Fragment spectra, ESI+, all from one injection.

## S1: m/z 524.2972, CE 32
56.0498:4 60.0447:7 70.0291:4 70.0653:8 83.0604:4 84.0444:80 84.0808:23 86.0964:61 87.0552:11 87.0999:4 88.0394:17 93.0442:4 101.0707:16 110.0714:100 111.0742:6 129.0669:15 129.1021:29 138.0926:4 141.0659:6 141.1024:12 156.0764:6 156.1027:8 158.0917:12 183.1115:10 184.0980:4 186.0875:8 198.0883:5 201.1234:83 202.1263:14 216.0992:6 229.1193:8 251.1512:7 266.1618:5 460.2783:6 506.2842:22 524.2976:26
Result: Low-mass fragments fit 156.0764 C6H10N3O2+, 141.1024 C7H13N2O+, 141.0659 C6H9N2O2+, 129.1021 C6H13N2O+, 110.0714 C5H8N3+, 101.0707 C4H9N2O+, 88.0394 C3H6NO2+, 87.0552 C3H7N2O+, 86.0964 C5H12N+, 84.0808 C5H10N+, 84.0444 C4H6NO+, 70.0653 C4H8N+, 60.0447 C2H6NO+. Commonly read as 110.0714 (histidine immonium), 86.0964 (leucine or isoleucine immonium), 84.0808 (lysine or pipecolate immonium), though other structures fit. Formula candidates: C26H42N3O8+ (77% of fragment height). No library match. The spectrum may be mixed. RT 6.4 min.

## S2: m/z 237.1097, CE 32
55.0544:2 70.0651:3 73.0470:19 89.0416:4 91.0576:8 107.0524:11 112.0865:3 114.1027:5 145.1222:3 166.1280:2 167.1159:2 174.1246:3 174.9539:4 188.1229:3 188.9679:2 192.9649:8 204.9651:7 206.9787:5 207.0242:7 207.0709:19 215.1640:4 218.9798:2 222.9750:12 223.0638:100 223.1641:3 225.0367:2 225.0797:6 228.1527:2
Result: Likely siloxane background ion. Estimated probability 0.95. The spectrum may be mixed. RT 6.5 min.

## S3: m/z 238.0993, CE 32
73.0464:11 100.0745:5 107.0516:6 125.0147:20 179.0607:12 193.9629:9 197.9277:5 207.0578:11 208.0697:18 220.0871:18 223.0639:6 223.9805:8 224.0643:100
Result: Ion formula C13H17ClNO+; adduct and structure open. This scan alone may not settle the call. The spectrum may be mixed. RT 6.5 min.

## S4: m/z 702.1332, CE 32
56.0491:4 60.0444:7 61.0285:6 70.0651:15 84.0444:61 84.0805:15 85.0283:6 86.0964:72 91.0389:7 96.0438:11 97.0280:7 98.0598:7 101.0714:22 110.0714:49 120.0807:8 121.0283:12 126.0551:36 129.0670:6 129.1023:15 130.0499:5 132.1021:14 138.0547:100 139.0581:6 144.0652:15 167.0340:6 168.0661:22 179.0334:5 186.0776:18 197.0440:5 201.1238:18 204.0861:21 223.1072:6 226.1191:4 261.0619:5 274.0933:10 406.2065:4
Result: Low-mass fragments fit 168.0661 C8H10NO3+, 144.0652 C6H10NO3+, 138.0547 C7H8NO2+, 132.1021 C6H14NO2+, 130.0499 C5H8NO3+, 129.1023 C6H13N2O+, 126.0551 C6H8NO2+, 120.0807 C8H10N+, 110.0714 C5H8N3+, 101.0714 C4H9N2O+, 98.0598 C5H8NO+, 91.0389 C3H7O3+, 86.0964 C5H12N+, 85.0283 C4H5O2+, 84.0805 C5H10N+, 84.0444 C4H6NO+, 70.0651 C4H8N+, 61.0285 C2H5O2+, 60.0444 C2H6NO+. Commonly read as 110.0714 (histidine immonium), 86.0964 (leucine or isoleucine immonium), 84.0805 (lysine or pipecolate immonium), though other structures fit. Formula candidates: C35H25N3NaO12+ (92% of fragment height). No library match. The spectrum may be mixed. RT 6.4 min.

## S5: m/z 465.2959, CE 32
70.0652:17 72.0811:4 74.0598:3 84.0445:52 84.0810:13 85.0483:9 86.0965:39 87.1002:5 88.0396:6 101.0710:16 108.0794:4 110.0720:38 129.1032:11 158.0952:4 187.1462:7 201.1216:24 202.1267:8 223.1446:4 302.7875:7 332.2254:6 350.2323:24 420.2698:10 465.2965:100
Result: Low-mass fragments fit 101.0710 C4H9N2O+, 88.0396 C3H6NO2+, 86.0965 C5H12N+, 84.0810 C5H10N+, 84.0445 C4H6NO+, 74.0598 C3H8NO+, 72.0811 C4H10N+, 70.0652 C4H8N+. Commonly read as 86.0965 (leucine or isoleucine immonium), 84.0810 (lysine or pipecolate immonium), 84.0445 (glutamate or glutamine fragment), though other structures fit. No confident formula. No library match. RT 6.4 min.

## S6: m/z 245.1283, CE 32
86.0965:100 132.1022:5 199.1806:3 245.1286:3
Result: [M+H]+ of C14H16N2O2; a weak lead is cyclo(L-Phe-D-Pro), O=C1NC(Cc2ccccc2)C(=O)N2CCCC12 or something close to it. Estimated probability 0.66. The spectrum may be mixed. RT 6.4 min.
Ranked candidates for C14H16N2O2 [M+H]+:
- cyclo(L-Phe-D-Pro), O=C1NC(Cc2ccccc2)C(=O)N2CCCC12 0.66
- none of these 0.34
Annotated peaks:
- 86.0965: C5H12N+
- 245.1286: precursor

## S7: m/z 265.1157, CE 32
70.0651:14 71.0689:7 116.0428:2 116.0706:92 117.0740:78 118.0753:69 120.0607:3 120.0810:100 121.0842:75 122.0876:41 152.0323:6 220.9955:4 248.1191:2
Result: Best ion formula, uncertain: C11H18N2NaO4+. Estimated probability 0.57. The spectrum may be mixed. RT 6.4 min.
Annotated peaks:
- 70.0651: C4H8N+
- 116.0706: C5H10NO2+
- 120.0810: C8H10N+
- 152.0323: C5H7NNaO3+

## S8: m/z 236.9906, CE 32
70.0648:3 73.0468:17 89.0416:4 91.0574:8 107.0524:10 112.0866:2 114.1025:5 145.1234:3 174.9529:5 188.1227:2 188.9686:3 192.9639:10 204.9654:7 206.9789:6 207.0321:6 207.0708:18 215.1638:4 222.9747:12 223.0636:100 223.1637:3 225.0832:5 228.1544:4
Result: Likely siloxane background ion. Estimated probability 0.95. The spectrum may be mixed. RT 6.5 min.

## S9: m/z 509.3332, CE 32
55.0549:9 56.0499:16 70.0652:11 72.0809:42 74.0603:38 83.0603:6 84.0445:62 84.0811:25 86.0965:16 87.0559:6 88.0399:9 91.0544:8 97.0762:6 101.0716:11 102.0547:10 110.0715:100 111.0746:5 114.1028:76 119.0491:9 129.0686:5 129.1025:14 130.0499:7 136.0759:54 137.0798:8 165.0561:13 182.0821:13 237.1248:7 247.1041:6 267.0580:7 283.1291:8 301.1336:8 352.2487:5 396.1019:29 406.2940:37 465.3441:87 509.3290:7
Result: Best ion formula, uncertain: C26H45N4O6+. Estimated probability 0.51. The spectrum may be mixed. RT 6.5 min.
Annotated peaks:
- 55.0549: C4H7+
- 56.0499: C3H6N+
- 70.0652: C4H8N+
- 72.0809: C4H10N+
- 74.0603: C3H8NO+
- 83.0603: C4H7N2+
- 84.0445: C4H6NO+
- 84.0811: C5H10N+
- 86.0965: C5H12N+
- 87.0559: C3H7N2O+
- 88.0399: C3H6NO2+
- 91.0544: C7H7+
- 97.0762: C5H9N2+
- 101.0716: C4H9N2O+
- 102.0547: C4H8NO2+
- 110.0715: C5H8N3+
- 114.1028: C5H12N3+
- 119.0491: C8H7O+
- 129.1025: C6H13N2O+
- 130.0499: C5H8NO3+
- 136.0759: C8H10NO+
- 182.0821: C9H12NO3+
- 247.1041: C8H15N4O5+
- 283.1291: C13H19N2O5+
- 352.2487: C20H34NO4+
- 406.2940: C22H38N4O3+•
- 465.3441: C25H45N4O4+
- 509.3290: precursor

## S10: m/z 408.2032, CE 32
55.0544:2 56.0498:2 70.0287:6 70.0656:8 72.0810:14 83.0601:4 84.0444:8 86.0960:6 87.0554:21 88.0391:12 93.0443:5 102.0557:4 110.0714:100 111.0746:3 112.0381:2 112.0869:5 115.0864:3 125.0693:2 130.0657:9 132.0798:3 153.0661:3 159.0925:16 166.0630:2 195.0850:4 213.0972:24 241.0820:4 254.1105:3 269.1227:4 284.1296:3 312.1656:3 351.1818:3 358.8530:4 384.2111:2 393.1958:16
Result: Low-mass fragments fit 130.0657 C9H8N+, 110.0714 C5H8N3+, 93.0443 C5H5N2+, 88.0391 C3H6NO2+, 87.0554 C3H7N2O+, 86.0960 C5H12N+, 84.0444 C4H6NO+, 72.0810 C4H10N+, 70.0656 C4H8N+, 70.0287 C3H4NO+. Commonly read as 110.0714 (histidine immonium), though other structures fit. No confident formula. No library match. RT 6.5 min.

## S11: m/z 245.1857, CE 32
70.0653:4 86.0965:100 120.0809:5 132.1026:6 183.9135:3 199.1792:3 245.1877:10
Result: [M+H]+ of C12H24N2O3; a weak lead is H-Leu-Ile-OH, CCC(C)C(NC(=O)C(N)CC(C)C)C(=O)O or something close to it. Class: Carboxylic acids and derivatives. Estimated probability 0.51. RT 6.4 min.
Ranked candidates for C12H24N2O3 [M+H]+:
- Isoleucylisoleucine, CCC(C)C(N)C(=O)NC(C(=O)O)C(C)CC 0.06
- Leucylleucine, CC(C)CC(N)C(=O)NC(CC(C)C)C(=O)O 0.05
- H-Leu-Ile-OH, CCC(C)C(NC(=O)C(N)CC(C)C)C(=O)O 0.05
- H-Ile-Leu-OH, CCC(C)C(N)C(=O)NC(CC(C)C)C(=O)O 0.04
- none of these 0.80
Annotated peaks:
- 70.0653: C4H8N+
- 86.0965: C5H12N+
- 120.0809: C8H10N+
- 132.1026: C6H14NO2+
- 245.1877: precursor

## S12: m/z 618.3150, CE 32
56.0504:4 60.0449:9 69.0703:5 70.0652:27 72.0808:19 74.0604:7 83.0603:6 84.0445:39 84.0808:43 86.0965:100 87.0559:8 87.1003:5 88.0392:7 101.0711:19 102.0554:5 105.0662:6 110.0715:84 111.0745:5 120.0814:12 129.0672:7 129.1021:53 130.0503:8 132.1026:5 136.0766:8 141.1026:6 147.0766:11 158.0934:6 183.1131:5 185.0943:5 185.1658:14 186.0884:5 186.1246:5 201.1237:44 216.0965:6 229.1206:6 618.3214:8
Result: Formula candidates: C33H45N3NaO7+ (93% of fragment height). The first would be C33H45N3O7 as [M+Na]+. Under C33H45N3NaO7+: main product ions: 229.1206 C13H18NaO2+, 216.0965 C6H15N3NaO4+, 201.1237 C9H17N2O3+, 185.1658 C10H21N2O+, 185.0943 C11H14NaO+, 183.1131 C9H15N2O2+, 147.0766 C5H11N2O3+, 141.1026 C7H13N2O+, 136.0766 C8H10NO+, 132.1026 C6H14NO2+, 130.0503 C5H8NO3+, 129.1021 C6H13N2O+, 120.0814 C8H10N+, 110.0715 C5H8N3+, 105.0662 C3H9N2O2+, 102.0554 C4H8NO2+, 101.0711 C4H9N2O+, 88.0392 C3H6NO2+, 87.0559 C3H7N2O+, 86.0965 C5H12N+, 84.0808 C5H10N+, 84.0445 C4H6NO+, 83.0603 C4H7N2+, 74.0604 C3H8NO+, 72.0808 C4H10N+, 70.0652 C4H8N+, 69.0703 C5H9+, 60.0449 C2H6NO+, 56.0504 C3H6N+. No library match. The spectrum may be mixed. RT 6.3 min.

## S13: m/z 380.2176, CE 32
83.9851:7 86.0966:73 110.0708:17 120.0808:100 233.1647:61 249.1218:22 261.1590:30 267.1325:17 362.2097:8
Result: [M+H]+ of C19H29N3O5; a weak lead is Leu-Phe-Thr, CC(C)CC(N)C(=O)NC(Cc1ccccc1)C(=O)NC(C(=O)O)C(C)O or something close to it. Class: Polypeptides. Estimated probability 0.52. RT 6.4 min.
Ranked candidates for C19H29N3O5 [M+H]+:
- Ile-Phe-Thr, CCC(C)C(N)C(=O)NC(Cc1ccccc1)C(=O)NC(C(=O)O)C(C)O 0.22
- Leu-Phe-Thr, CC(C)CC(N)C(=O)NC(Cc1ccccc1)C(=O)NC(C(=O)O)C(C)O 0.19
- none of these 0.59
Annotated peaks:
- 86.0966: C5H12N+
- 110.0708: C5H8N3+
- 120.0808: C8H10N+
- 233.1647: C14H21N2O+

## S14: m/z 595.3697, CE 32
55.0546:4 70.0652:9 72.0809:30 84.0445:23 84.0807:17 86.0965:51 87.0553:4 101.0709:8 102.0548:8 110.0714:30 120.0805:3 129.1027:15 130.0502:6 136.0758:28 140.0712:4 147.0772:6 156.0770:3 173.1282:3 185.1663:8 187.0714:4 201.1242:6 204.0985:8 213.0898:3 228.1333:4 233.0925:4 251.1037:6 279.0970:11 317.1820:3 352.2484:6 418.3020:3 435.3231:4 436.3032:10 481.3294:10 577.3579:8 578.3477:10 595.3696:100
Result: Low-mass fragments fit 156.0770 C6H10N3O2+, 140.0712 C7H10NO2+, 136.0758 C8H10NO+, 130.0502 C5H8NO3+, 129.1027 C6H13N2O+, 120.0805 C8H10N+, 110.0714 C5H8N3+, 102.0548 C4H8NO2+, 101.0709 C4H9N2O+, 87.0553 C3H7N2O+, 86.0965 C5H12N+, 84.0807 C5H10N+, 84.0445 C4H6NO+, 72.0809 C4H10N+, 70.0652 C4H8N+, 55.0546 C4H7+. Commonly read as 136.0758 (tyrosine immonium), 110.0714 (histidine immonium), 86.0965 (leucine or isoleucine immonium), though other structures fit. Formula candidates: C30H51N4O8+ (88% of fragment height). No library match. The spectrum may be mixed. RT 6.4 min.

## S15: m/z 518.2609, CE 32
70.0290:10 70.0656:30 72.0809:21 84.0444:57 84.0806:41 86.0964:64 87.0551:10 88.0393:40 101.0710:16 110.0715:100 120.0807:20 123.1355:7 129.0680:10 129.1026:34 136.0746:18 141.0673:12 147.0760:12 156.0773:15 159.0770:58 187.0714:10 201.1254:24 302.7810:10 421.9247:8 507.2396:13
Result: Low-mass fragments fit 159.0770 C6H11N2O3+, 156.0773 C6H10N3O2+, 147.0760 C5H11N2O3+, 129.1026 C6H13N2O+, 120.0807 C8H10N+, 110.0715 C5H8N3+, 101.0710 C4H9N2O+, 88.0393 C3H6NO2+, 87.0551 C3H7N2O+, 86.0964 C5H12N+, 84.0806 C5H10N+, 84.0444 C4H6NO+, 72.0809 C4H10N+, 70.0656 C4H8N+, 70.0290 C3H4NO+. Commonly read as 120.0807 (phenylalanine immonium), 110.0715 (histidine immonium), 86.0964 (leucine or isoleucine immonium), though other structures fit. No confident formula. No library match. The spectrum may be mixed. RT 6.3 min.

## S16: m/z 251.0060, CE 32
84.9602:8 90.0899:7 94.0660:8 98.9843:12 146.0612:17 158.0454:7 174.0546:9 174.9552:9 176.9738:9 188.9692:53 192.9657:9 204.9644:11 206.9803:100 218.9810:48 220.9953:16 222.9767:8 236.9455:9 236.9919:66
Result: Likely inorganic or metal-containing ion. Estimated probability 0.80. The spectrum may be mixed. RT 6.5 min.

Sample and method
MS platform: Thermo Q Exactive HF-X Orbitrap
Study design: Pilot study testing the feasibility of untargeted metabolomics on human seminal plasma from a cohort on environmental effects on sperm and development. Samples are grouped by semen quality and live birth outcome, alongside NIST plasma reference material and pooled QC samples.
Run type: pooled QC
Sample metadata: material: Seminal plasma; chromatography: Reversed phase; Acquity UPLC HSS T3 C18 (100 x 2.1mm, 1.8um)
Project: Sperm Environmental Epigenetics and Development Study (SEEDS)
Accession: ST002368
